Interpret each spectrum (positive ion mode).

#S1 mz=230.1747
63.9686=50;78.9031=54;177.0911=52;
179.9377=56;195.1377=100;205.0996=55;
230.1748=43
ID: Composition C12H24NO3+; not identified further. Some main peaks are unassigned, so the spectrum may be mixed. Eluted at 5.6 min. Energy setting: 30.

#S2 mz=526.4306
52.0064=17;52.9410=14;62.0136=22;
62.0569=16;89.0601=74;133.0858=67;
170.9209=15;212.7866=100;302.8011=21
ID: No confident match or formula. Eluted at 5.7 min. Energy setting: 30.

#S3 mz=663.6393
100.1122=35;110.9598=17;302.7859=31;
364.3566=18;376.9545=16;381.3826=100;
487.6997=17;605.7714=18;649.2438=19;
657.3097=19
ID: Ion formula probably C42H83N2O3+. A better scan would help confirm this. Eluted at 5.6 min. Energy setting: 30.

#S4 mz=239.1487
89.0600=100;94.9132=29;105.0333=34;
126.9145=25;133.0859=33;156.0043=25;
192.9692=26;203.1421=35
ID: Tentatively pentaethylene glycol, OCCOCCOCCOCCOCCO (C10H22O6, [M+H]+). The spectrum may be mixed. Eluted at 5.2 min. Energy setting: 30.
Ranked candidates for C10H22O6 [M+H]+: 0.51 pentaethylene glycol, OCCOCCOCCOCCOCCO; 0.49 something else
Fragment ions: 89.0600 C4H9O2+; 105.0333 C7H5O+; 133.0859 C6H13O3+

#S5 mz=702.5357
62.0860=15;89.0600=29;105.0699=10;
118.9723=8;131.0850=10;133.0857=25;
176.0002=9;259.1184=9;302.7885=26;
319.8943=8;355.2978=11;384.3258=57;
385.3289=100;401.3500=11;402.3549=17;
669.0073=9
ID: No confident match or formula. The spectrum may be mixed. Eluted at 5.9 min. Energy setting: 30.

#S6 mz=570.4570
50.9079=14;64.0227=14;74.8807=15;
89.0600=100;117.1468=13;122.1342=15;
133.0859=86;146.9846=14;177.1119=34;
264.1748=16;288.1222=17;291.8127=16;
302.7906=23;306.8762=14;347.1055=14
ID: Likely formula C29H60O9 ([M+NH4]+, ion C29H64NO9+). Likely class: Organooxygen compounds. A better scan would help confirm this. Eluted at 6.3 min. Energy setting: 30.
Ranked candidates for C29H60O9 [M+NH4]+: 0.23 CCCCCCCCCCCC(C)OCCOCCOCCOCCOCCOCCOCCOCCO; 0.13 CCCCCCCCCCCCCOCCOCCOCCOCCOCCOCCOCCOCCO; 0.03 CCCCCCCCCCC(CC)OCCOCCOCCOCCOCCOCCOCCOCCO (in silico); 0.03 CCCCCCC(CCCCCC)OCCOCCOCCOCCOCCOCCOCCOCCO (in silico); 0.58 something else
Fragment ions: 89.0600 C4H9O2+; 133.0859 C6H13O3+; 177.1119 C8H17O4+

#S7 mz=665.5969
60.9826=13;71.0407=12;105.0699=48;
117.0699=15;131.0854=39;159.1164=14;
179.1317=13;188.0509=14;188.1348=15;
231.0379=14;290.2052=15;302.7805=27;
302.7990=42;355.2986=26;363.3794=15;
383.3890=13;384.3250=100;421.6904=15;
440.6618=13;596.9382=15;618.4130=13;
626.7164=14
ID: Unassigned. Eluted at 5.9 min. Energy setting: 30.

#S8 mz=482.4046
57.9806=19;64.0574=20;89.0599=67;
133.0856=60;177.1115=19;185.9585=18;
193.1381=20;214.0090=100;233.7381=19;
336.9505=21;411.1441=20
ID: Ion formula probably C25H56NO7+. This spectrum alone may not be enough to confirm it. Eluted at 5.2 min. Energy setting: 30.

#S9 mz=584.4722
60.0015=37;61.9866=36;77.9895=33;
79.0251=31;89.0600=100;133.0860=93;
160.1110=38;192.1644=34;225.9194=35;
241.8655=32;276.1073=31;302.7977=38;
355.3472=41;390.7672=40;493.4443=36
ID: Likely formula C30H62O9 ([M+NH4]+, ion C30H66NO9+). Eluted at 5.7 min. Energy setting: 30.

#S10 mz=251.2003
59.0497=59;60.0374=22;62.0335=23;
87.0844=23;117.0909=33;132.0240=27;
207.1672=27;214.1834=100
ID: Unassigned. The spectrum may be mixed. Eluted at 6.0 min. Energy setting: 30.

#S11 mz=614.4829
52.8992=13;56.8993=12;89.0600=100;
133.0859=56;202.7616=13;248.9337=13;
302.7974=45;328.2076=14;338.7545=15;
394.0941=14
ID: Ion formula probably C31H68NO10+. Eluted at 5.2 min. Energy setting: 30.
Ranked candidates for C31H64O10 [M+NH4]+: 0.16 CCCCCCCCCCCCCOCCOCCOCCOCCOCCOCCOCCOCCOCCO; 0.84 something else
Fragment ions: 89.0600 C4H9O2+; 133.0859 C6H13O3+

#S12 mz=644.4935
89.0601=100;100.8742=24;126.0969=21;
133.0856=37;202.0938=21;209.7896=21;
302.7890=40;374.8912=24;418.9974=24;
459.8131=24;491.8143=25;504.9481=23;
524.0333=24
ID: Likely formula C32H66O11 ([M+NH4]+, ion C32H70NO11+). Some main peaks are unassigned, so the spectrum may be mixed. Eluted at 5.9 min. Energy setting: 30.

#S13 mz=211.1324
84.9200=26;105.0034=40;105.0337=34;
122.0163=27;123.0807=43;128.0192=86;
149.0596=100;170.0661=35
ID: Ion formula probably C12H19O3+. This spectrum alone may not be enough to confirm it. Some main peaks are unassigned, so the spectrum may be mixed. The spectrum may be mixed. Eluted at 5.9 min. Energy setting: 30.

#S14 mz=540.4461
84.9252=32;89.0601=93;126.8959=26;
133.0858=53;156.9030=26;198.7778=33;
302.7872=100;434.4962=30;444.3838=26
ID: Ion formula probably C28H62NO8+. Some main peaks are unassigned, so the spectrum may be mixed. Eluted at 5.9 min. Energy setting: 30.

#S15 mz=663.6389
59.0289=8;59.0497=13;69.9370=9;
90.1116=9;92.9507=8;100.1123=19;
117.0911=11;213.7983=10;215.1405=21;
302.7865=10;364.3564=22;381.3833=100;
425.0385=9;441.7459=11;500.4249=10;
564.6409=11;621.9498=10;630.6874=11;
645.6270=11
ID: Composition C42H83N2O3+; not identified further. Another ion of the same compound would help confirm this. The spectrum may be mixed. Eluted at 6.5 min. Energy setting: 30.

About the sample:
Instrument: Thermo Q Exactive HF-X Orbitrap
Run type: pooled QC
Method: data-dependent MS2, positive mode
Sample: material: Hep3B Cells; chromatography: Reversed phase; Thermo Accucore C30 (150 x 2.1mm,2.6um)
Project: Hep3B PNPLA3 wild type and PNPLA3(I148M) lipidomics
